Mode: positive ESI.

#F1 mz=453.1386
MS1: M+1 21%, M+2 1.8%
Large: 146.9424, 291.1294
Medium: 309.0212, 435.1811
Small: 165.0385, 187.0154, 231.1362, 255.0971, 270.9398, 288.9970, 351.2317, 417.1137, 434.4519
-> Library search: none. Formula candidates: C23H27FKN2O2S+ 0.17. It comes off at 3331 s. Energy setting: 35.

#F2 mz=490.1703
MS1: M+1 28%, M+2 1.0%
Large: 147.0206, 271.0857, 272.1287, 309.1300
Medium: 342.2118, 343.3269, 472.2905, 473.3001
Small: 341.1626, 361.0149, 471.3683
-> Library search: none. Formula candidates: C16H34N3O10P2+ 0.50. It comes off at 3359 s. Energy setting: 35.

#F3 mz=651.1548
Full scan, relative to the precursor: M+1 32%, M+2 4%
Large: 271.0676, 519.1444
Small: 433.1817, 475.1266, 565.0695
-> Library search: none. Formula candidates: C23H32N4O16P+ 0.08. It comes off at 3364 s. Energy setting: 35.

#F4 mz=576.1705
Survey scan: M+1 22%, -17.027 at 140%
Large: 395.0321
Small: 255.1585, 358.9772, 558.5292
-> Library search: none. Formula candidates: C35H25F3N3S+ 0.22. It comes off at 3403 s. Energy setting: 35.

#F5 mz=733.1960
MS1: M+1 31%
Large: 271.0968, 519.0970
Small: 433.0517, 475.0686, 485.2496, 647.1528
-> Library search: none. Formula candidates: C28H38N4O17P+ 0.17. It comes off at 3470 s. Energy setting: 35.

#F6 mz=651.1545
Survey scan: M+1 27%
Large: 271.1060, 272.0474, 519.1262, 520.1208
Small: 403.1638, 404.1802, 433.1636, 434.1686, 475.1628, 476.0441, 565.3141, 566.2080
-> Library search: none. Formula candidates: C23H32N4O16P+ 0.13. It comes off at 3474 s. Energy setting: 35.

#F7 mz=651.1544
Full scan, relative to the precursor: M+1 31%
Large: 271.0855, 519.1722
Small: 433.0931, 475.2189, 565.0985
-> Ion formula C29H31O17+; adduct and structure open. A better scan would help confirm this. Some main peaks are unassigned, so the spectrum may be mixed. It comes off at 3495 s. Energy setting: 35.

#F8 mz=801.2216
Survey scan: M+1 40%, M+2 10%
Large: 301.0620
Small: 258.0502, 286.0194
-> Ion formula probably C38H41O19+. A better scan would help confirm this. It comes off at 3550 s. Energy setting: 35.

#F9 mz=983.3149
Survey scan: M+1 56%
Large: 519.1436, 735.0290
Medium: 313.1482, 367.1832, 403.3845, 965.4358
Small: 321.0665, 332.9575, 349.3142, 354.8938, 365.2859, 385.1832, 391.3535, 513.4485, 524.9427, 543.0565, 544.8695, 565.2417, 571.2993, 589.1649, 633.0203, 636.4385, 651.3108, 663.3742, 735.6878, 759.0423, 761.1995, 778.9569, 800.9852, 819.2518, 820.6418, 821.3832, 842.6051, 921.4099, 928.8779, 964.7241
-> Ion formula probably C46H56NaO22+. Some main peaks are unassigned, so the spectrum may be mixed. It comes off at 3581 s. Energy setting: 35.

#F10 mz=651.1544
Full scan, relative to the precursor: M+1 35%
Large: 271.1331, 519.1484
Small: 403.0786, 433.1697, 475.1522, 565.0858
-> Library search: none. Formula candidates: C23H32N4O16P+ 0.11. It comes off at 3649 s. Energy setting: 35.

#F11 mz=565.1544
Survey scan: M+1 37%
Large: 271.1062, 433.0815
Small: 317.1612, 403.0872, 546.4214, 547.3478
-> Ion formula probably C26H29O14+. A better scan would help confirm this. Some main peaks are unassigned, so the spectrum may be mixed. It comes off at 3654 s. Energy setting: 35.

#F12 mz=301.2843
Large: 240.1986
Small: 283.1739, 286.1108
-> Ion formula probably C17H37N2O2+. A better scan would help confirm this. Some main peaks are unassigned, so the spectrum may be mixed. It comes off at 3672 s. Energy setting: 35.

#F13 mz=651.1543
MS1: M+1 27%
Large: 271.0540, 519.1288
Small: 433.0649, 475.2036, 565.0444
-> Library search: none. Formula candidates: C23H32N4O16P+ 0.31. It comes off at 3676 s. Energy setting: 35.

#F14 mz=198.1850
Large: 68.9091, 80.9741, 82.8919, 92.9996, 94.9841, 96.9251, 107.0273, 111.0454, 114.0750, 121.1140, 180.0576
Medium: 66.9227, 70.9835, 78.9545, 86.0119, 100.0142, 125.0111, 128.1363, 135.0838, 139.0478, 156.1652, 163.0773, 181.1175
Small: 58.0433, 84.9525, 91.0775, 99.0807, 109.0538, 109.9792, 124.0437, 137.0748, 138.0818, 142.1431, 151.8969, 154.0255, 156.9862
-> Ion formula probably C12H24NO+. Some main peaks are unassigned, so the spectrum may be mixed. It comes off at 3734 s. Energy setting: 35.

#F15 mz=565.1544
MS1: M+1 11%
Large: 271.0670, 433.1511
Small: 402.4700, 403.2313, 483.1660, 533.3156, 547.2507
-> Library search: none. Formula candidates: C26H29O14+ 0.87. Top candidate: [M+H]+ of C26H28O14. If C26H29O14+: peaks explained: 433.1511 C22H25O9+, 271.0670 C8H15O10+. It comes off at 3735 s. Energy setting: 35.

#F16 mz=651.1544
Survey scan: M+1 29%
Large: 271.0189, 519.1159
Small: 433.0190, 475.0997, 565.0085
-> Ion formula C29H31O17+; adduct and structure open. A better scan would help confirm this. Some main peaks are unassigned, so the spectrum may be mixed. It comes off at 3749 s. Energy setting: 35.

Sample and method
Listed for the study as a whole: Petroselinum crispum, blank sample
Instrument: LTQ-FT (Thermo Fisher Scientific)
Sample: cultivar: Paramount; treatment: greenhouse grown; organism: Petroselinum crispum; tissue: shoot
Dataset: LC-MS analysis of parsley
